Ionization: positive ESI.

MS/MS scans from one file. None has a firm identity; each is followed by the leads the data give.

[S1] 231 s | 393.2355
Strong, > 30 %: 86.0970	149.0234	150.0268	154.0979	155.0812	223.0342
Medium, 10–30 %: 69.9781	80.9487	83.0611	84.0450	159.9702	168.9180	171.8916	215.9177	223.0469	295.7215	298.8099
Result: By mass alone: 154.0979 C7H12N3O+, 149.0234 C8H5O3+, 86.0970 C5H12N+, 84.0450 C4H6NO+, 83.0611 C4H7N2+.

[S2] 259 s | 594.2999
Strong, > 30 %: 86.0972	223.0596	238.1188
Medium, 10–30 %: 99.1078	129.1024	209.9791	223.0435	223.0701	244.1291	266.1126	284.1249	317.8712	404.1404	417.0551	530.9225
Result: By mass alone: 129.1024 C6H13N2O+, 86.0972 C5H12N+.

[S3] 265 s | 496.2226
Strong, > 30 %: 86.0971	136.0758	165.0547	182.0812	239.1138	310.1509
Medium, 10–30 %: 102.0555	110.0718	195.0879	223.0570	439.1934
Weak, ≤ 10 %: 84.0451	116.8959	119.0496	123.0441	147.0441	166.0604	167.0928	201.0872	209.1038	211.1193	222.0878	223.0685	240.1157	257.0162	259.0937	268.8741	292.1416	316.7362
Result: By mass alone: 136.0758 C8H10NO+, 123.0441 C7H7O2+, 110.0718 C5H8N3+, 102.0555 C4H8NO2+, 86.0971 C5H12N+, 84.0451 C4H6NO+.
